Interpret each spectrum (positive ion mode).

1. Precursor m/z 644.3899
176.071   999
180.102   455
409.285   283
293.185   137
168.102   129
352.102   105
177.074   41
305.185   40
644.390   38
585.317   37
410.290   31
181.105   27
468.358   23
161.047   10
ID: Ranked ion formulas (unconfirmed): C35H54N3O8+ (100% of fragment height). Low-mass fragments fit 168.102 C9H14NO2+. Eluted at 226 s.

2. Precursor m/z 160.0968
114.128   999
100.076   433 <C5H10NO+>
57.070   220 <C4H9+>
72.081   192 <C4H10N+>
132.969   187
160.097   164 <precursor>
76.040   153 <C2H6NO2+>
142.086   148 <C7H12NO2+>
114.091   130 <C6H12NO+>
98.060   112 <C5H8NO+>
85.065   110 <C5H9O+>
150.980   88
135.007   66
98.024   63 <C4H4NO2+>
ID: Likely formula C7H13NO3 ([M+H]+, ion C7H14NO3+). Estimated probability 0.96. Eluted at 226 s.
Chance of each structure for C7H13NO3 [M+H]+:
- Gly-C5:0, CCCCC(=O)NCC(=O)O: 8%
- Isovalerylglycine, CC(C)CC(=O)NCC(=O)O: 4%
- 2-methylbutyrylglycine, CCC(C)C(=O)NCC(=O)O: 3%
- something else: 85%

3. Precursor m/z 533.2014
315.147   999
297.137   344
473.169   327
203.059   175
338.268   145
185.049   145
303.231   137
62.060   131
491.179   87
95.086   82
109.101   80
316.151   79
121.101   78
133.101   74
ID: Low-mass fragments fit 133.101 C10H13+, 121.101 C9H13+, 109.101 C8H13+, 95.086 C7H11+, 62.060 C2H8NO+. Eluted at 227 s.

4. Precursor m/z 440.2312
360.275   999 <C19H38NO5+>
85.029   921 <C4H5O2+>
265.179   242 <C16H25O3+>
223.065   229 <C11H13NO2S+•>
263.163   221 <C16H23O3+>
361.279   176
123.055   175
241.075   162
114.066   146
81.070   145 <C6H9+>
95.086   135 <C7H11+>
121.102   131 <C9H13+>
107.086   80 <C8H11+>
60.081   79 <C3H10N+>
ID: Likely formula C19H37NO8S ([M+H]+, ion C19H38NO8S+). Class: Fatty Acyls. This scan alone may not settle the call. Estimated probability 0.79. Eluted at 227 s.
Chance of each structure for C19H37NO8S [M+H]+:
- C[N+](C)(C)CC(CC(=O)[O-])OC(=O)CCCCCCCCCCCOS(=O)(=O)O (in silico): 10%
- CC(CCCCCCCCCC(=O)OC(CC(=O)[O-])C[N+](C)(C)C)OS(=O)(=O)O (in silico): 4%
- something else: 86%

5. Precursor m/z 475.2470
85.028   999 <C4H5O2+>
475.247   620 <precursor>
253.143   326 <C14H21O4+>
122.027   214 <C3H8NO2S+>
151.112   156 <C10H15O+>
60.081   155 <C3H10N+>
130.086   154 <C6H12NO2+>
169.122   144 <C10H17O2+>
164.038   120 <C5H10NO3S+>
123.117   112 <C9H15+>
81.070   107 <C6H9+>
144.102   107 <C7H14NO2+>
162.113   72 <C7H16NO3+>
109.101   52 <C8H13+>
ID: Likely formula C22H38N2O7S ([M+H]+, ion C22H39N2O7S+). Estimated probability 0.79. Eluted at 227 s.
Chance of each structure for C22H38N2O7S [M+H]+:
- CCCCCC=CC(CC(=O)OC(CC(=O)[O-])C[N+](C)(C)C)SCC(NC(C)=O)C(=O)O (in silico): 15%
- something else: 85%

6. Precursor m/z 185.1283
114.128   999 <C7H16N+>
126.091   527 <C7H12NO+>
115.131   146
125.107   135 <C7H13N2+>
84.960   126
185.129   98 <precursor>
163.003   82
143.118   67 <C7H15N2O+>
135.008   55
98.060   39
116.997   36
100.076   33
156.138   31
102.970   31
ID: Likely formula C9H16N2O2 ([M+H]+, ion C9H17N2O2+). Estimated probability 0.79. Eluted at 227 s.
Chance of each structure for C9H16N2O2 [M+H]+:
- N-[3-(2-oxopyrrolidin-1-yl)propyl]acetamide, CC(=O)NCCCN1CCCC1=O: 19%
- something else: 81%

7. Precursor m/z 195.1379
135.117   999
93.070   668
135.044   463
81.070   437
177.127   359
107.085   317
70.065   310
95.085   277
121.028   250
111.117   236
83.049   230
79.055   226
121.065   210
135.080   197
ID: Losses from the precursor: H2O to 177.127, C2H4O2 to 135.117. Low-mass fragments fit 135.117 C10H15+, 135.080 C9H11O+, 121.065 C8H9O+, 111.117 C8H15+, 107.085 C8H11+, 95.085 C7H11+, 93.070 C7H9+, 83.049 C5H7O+, 81.070 C6H9+, 79.055 C6H7+. Eluted at 228 s.

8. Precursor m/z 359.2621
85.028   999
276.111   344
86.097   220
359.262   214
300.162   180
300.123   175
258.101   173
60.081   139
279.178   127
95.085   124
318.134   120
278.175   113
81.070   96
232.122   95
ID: Low-mass fragments fit 95.085 C7H11+, 86.097 C5H12N+, 85.028 C4H5O2+, 81.070 C6H9+, 60.081 C3H10N+. Possible markers: 86.097 (leucine or isoleucine immonium), 85.028 (the acylcarnitine marker). Eluted at 228 s.

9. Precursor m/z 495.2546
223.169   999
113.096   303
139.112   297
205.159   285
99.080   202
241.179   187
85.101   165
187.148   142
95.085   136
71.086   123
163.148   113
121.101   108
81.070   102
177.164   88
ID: Ranked ion formulas (unconfirmed): C21H39N2O11+ (100% of fragment height). Low-mass fragments fit 163.148 C12H19+, 139.112 C9H15O+, 121.101 C9H13+, 113.096 C7H13O+, 99.080 C6H11O+, 95.085 C7H11+, 85.101 C6H13+, 81.070 C6H9+, 71.086 C5H11+. Eluted at 228 s.

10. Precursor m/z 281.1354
281.136   999 <precursor>
276.111   161
245.153   111
239.127   84 <C13H19O4+>
116.002   84
81.070   79 <C6H9+>
95.085   76 <C7H11+>
232.122   73
221.118   73 <C13H17O3+>
121.101   69 <C9H13+>
149.096   68 <C10H13O+>
119.086   68 <C9H11+>
258.101   68
188.096   65
ID: The ion is C13H22NaO5+. Another ion of the same compound would help confirm this. Estimated probability 0.93. Eluted at 228 s.

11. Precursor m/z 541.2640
347.222   999 <C21H31O4+>
329.211   898 <C21H29O3+>
311.200   315 <C21H27O2+>
149.132   211 <C11H17+>
299.200   157 <C20H27O2+>
269.190   157 <C19H25O+>
243.174   116 <C17H23O+>
271.205   111 <C19H27O+>
225.164   110 <C17H21+>
365.232   108 <C21H33O5+>
348.225   106
141.018   100 <C6H5O4+>
293.189   100 <C21H25O+>
330.214   93
ID: Tentatively CC12CCC(OC3OC(C(=O)O)C(O)C(O)C3O)CC1CCC1C2C(=O)CC2(C)C1CCC2(O)C(=O)CO or a related isomer (C27H40O11, [M+H]+). Class: Steroids and steroid derivatives. Estimated probability 0.52. Eluted at 229 s.
Chance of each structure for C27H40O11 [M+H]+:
- CC12CCC(OC3OC(C(=O)O)C(O)C(O)C3O)CC1CCC1C2C(=O)CC2(C)C1CCC2(O)C(=O)CO: 33%
- CC12CCC(O)CC1CCC1C2C(=O)CC2(C)C1CCC2(O)C(=O)COC1OC(C(=O)O)C(O)C(O)C1O: 23%
- something else: 44%

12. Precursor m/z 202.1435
114.128   999 <C7H16N+>
160.133   136 <C8H18NO2+>
156.138   102 <C9H18NO+>
115.131   31
97.101   12
55.055   10
ID: [M+H]+ of C10H19NO3, probably N-Acetylaminooctanoic acid, CCCCCCC(NC(C)=O)C(=O)O. Class: Carboxylic acids and derivatives. Estimated probability 0.73. Eluted at 229 s.
Chance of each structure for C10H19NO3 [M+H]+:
- N-Acetylaminooctanoic acid, CCCCCCC(NC(C)=O)C(=O)O: 73%
- something else: 27%

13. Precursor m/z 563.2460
387.214   999 <C21H32NaO5+>
199.021   268 <C6H8NaO6+>
85.028   239 <C4H5O2+>
310.200   182
563.247   146 <precursor>
388.217   85
311.203   72
181.010   53 <C6H6NaO5+>
344.119   48
121.101   37
362.128   30
405.224   24
345.120   21
274.143   20
ID: Ion formula probably C27H40NaO11+. Estimated probability 0.51. Eluted at 230 s.

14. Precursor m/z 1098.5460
347.222   999 <C21H31O4+>
365.233   911 <C21H33O5+>
329.211   594 <C21H29O3+>
310.200   276 <C17H28NO4+>
311.201   165 <C21H27O2+>
85.029   153 <C4H5O2+>
348.226   98
317.211   58 <C20H29O3+>
366.237   57
330.216   39
113.023   39
293.191   38
543.210   37
269.190   37
ID: Ion formula probably C54H84NO22+. Another ion of the same compound would help confirm this. Estimated probability 0.84. Eluted at 231 s.

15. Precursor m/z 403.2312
403.231   999 <precursor>
331.209   726 <C15H32NaO6+>
163.148   142 <C12H19+>
85.028   124 <C4H5O2+>
121.101   92 <C9H13+>
81.070   87 <C6H9+>
181.159   67 <C12H21O+>
95.085   65 <C7H11+>
60.081   63
107.085   61 <C8H11+>
99.080   54 <C6H11O+>
332.212   46
93.070   44 <C7H9+>
168.102   42
ID: Ion formula probably C18H36NaO8+. Estimated probability 0.63. Eluted at 232 s.
Chance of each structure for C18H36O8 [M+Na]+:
- CCC(C)COCCOCCOCCOCCOCCOCCC(=O)O: 20%
- CCCCCOCCOCCOCCOCCOCCOCCC(=O)O: 6%
- something else: 74%

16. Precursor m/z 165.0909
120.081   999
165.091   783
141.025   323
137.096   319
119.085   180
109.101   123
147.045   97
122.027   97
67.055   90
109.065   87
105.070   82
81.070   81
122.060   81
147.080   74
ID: Losses from the precursor: CO to 137.096, CH2O2 to 119.085. Low-mass fragments fit 137.096 C9H13O+, 122.060 C7H8NO+, 120.081 C8H10N+, 119.085 C9H11+, 109.101 C8H13+, 109.065 C7H9O+, 105.070 C8H9+, 81.070 C6H9+, 67.055 C5H7+. Possible markers: 120.081 (phenylalanine immonium). Eluted at 232 s.

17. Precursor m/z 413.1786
237.146   999 <C12H22NaO3+>
274.143   257
76.040   166
219.138   150 <C14H19O2+>
95.085   138 <C7H11+>
413.184   135
135.080   125 <C9H11O+>
107.085   121 <C8H11+>
81.070   118 <C6H9+>
121.101   116 <C9H13+>
337.252   113
191.143   107 <C13H19O+>
159.117   98 <C12H15+>
149.096   98 <C10H13O+>
ID: Likely formula C18H30O9 ([M+Na]+, ion C18H30NaO9+). Another ion of the same compound would help confirm this. Estimated probability 0.79. Eluted at 234 s.

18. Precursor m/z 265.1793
163.003   999
265.179   536 <precursor>
247.169   356 <C16H23O2+>
130.050   333
144.992   251
145.101   239 <C11H13+>
84.960   184
107.085   181 <C8H11+>
121.101   167 <C9H13+>
163.112   165 <C11H15O+>
81.070   160 <C6H9+>
93.070   154 <C7H9+>
95.086   152 <C7H11+>
219.174   145 <C15H23O+>
ID: The ion is C16H25O3+. Estimated probability 0.94. Eluted at 234 s.

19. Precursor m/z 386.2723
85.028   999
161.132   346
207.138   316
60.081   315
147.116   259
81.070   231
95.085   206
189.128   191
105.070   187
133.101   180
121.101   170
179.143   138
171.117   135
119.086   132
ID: Ranked ion formulas (unconfirmed): C21H40NO3S+ (94% of fragment height). Top candidate: [M+H]+ of C21H39NO3S. If C21H40NO3S+: peaks explained: 207.138 C13H19O2+, 189.128 C13H17O+, 179.143 C12H19O+, 171.117 C13H15+, 161.132 C12H17+, 147.116 C11H15+, 133.101 C10H13+, 121.101 C9H13+, 119.086 C9H11+, 105.070 C8H9+, 95.085 C7H11+, 85.028 C4H5O2+, 81.070 C6H9+, 60.081 C3H10N+. Eluted at 235 s.

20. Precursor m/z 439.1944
229.122   999 <C15H17O2+>
263.163   570
247.133   412 <C15H19O3+>
169.101   301 <C13H13+>
185.133   126 <C14H17+>
137.096   116 <C9H13O+>
211.111   114 <C15H15O+>
133.101   82 <C10H13+>
183.117   81 <C14H15+>
245.152   79
85.028   79 <C4H5O2+>
165.091   75 <C10H13O2+>
171.080   71 <C12H11O+>
149.096   67 <C10H13O+>
ID: Likely formula C20H32O9 ([M+Na]+, ion C20H32NaO9+). This scan alone may not settle the call. Estimated probability 0.72. Eluted at 235 s.

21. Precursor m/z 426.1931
165.091   999 <C10H13O2+>
301.179   236 <C19H25O3+>
141.070   230 <C11H9+>
197.132   201 <C15H17+>
203.107   199 <C13H15O2+>
283.169   140 <C19H23O2+>
231.175   120 <C16H23O+>
126.022   109 <C2H8NO3S+>
177.091   96 <C11H13O2+>
426.194   92 <precursor>
149.096   86 <C10H13O+>
189.091   82 <C12H13O2+>
208.064   73 <C7H14NO4S+>
205.122   70 <C13H17O2+>
ID: Likely formula C21H31NO6S ([M+H]+, ion C21H32NO6S+). Estimated probability 0.79. Eluted at 236 s.

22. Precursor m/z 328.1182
85.028   999 <C4H5O2+>
328.119   871 <precursor>
233.117   307
187.112   208
184.105   204
215.107   191 <C9H20NaO2S+>
185.063   188 <C9H13O2S+>
191.107   184 <C12H15O2+>
173.096   162 <C12H13O+>
86.032   151
183.102   141 <C10H15O3+>
81.070   126 <C6H9+>
251.128   125
105.070   121 <C8H9+>
ID: Likely formula C13H23NO5S ([M+Na]+, ion C13H23NNaO5S+). Class: Carboxylic acids and derivatives. Another ion of the same compound would help confirm this. Estimated probability 0.88. Eluted at 236 s.

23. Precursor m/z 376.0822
296.125   999 <C16H19NNaO3+>
211.037   205 <C11H8NaO3+>
130.050   177 <C5H8NO3+>
297.129   78
201.163   66
85.029   57 <C4H5O2+>
199.132   56
95.086   49 <C7H11+>
81.070   45 <C6H9+>
107.085   41 <C8H11+>
135.117   39
122.027   37
162.022   34
93.070   32
ID: Likely formula C16H19NO6S ([M+Na]+, ion C16H19NNaO6S+). Another ion of the same compound would help confirm this. Estimated probability 0.75. Eluted at 237 s.

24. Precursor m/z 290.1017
201.055   999 <C12H9O3+>
77.006   396
94.032   351
143.049   76 <C10H7O+>
171.044   75 <C11H7O2+>
115.054   58 <C9H7+>
202.058   57
173.060   37
159.044   18
81.070   16
95.085   14
76.022   12
58.995   11
135.044   11
ID: Ion formula probably C15H16NO5+. Class: Carboxylic acids and derivatives. Estimated probability 0.75. Eluted at 237 s.

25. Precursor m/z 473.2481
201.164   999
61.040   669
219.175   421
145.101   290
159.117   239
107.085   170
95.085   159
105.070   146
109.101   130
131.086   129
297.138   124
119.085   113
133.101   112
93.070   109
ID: Ranked ion formulas (unconfirmed): C22H37N2O9+ (96% of fragment height). If C22H37N2O9+: peaks explained: 219.175 C15H23O+, 201.164 C15H21+, 159.117 C12H15+, 145.101 C11H13+, 133.101 C10H13+, 131.086 C10H11+, 119.085 C9H11+, 109.101 C8H13+, 107.085 C8H11+, 105.070 C8H9+, 95.085 C7H11+, 93.070 C7H9+. Eluted at 237 s.

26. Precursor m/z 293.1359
153.127   999 <C10H17O+>
293.135   848 <precursor>
135.117   724 <C10H15+>
69.070   428 <C5H9+>
275.130   346
171.138   264 <C10H19O2+>
81.070   248 <C6H9+>
107.085   238 <C8H11+>
95.085   237 <C7H11+>
93.070   232 <C7H9+>
97.065   227 <C6H9O+>
143.088   204
154.131   162
83.086   147 <C6H11+>
ID: Ion formula probably C14H22NaO5+. Another ion of the same compound would help confirm this. Estimated probability 0.77. Eluted at 238 s.

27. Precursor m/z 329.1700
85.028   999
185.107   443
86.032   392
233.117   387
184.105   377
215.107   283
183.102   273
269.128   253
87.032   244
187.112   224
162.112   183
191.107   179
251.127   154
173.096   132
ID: Low-mass fragments fit 162.112 C7H16NO3+, 85.028 C4H5O2+. Eluted at 238 s.

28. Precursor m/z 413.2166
181.086   999 <C10H13O3+>
237.148   951 <C14H21O3+>
135.080   323 <C9H11O+>
177.127   119 <C12H17O+>
201.164   90 <C15H21+>
238.152   85
85.028   76 <C4H5O2+>
191.143   69 <C13H19O+>
159.117   64 <C12H15+>
95.086   59 <C7H11+>
219.138   57 <C14H19O2+>
182.090   56
219.174   43 <C15H23O+>
151.075   41 <C9H11O2+>
ID: Likely formula C21H32O8 ([M+H]+, ion C21H33O8+). This scan alone may not settle the call. Estimated probability 0.73. Eluted at 238 s.

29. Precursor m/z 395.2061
201.164   999 <C15H21+>
95.085   501 <C7H11+>
145.101   499 <C11H13+>
131.085   445 <C10H11+>
109.101   427 <C8H13+>
219.175   373
159.117   369 <C12H15+>
81.070   333 <C6H9+>
107.086   311 <C8H11+>
231.141   301
135.117   299 <C10H15+>
161.133   283 <C12H17+>
133.101   280 <C10H13+>
121.101   276 <C9H13+>
ID: Ion formula probably C21H31O7+. Estimated probability 0.81. Eluted at 239 s.

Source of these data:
Source: Homo sapiens
Mass spectrometer: Q Exactive
Preparation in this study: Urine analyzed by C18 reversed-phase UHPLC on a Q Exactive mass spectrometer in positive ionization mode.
Material: urine
Clinical group: healthy
Method: C18 RP-UHPLC positive mode, Q Exactive
Title: SEED Grants - - Urine
Accession: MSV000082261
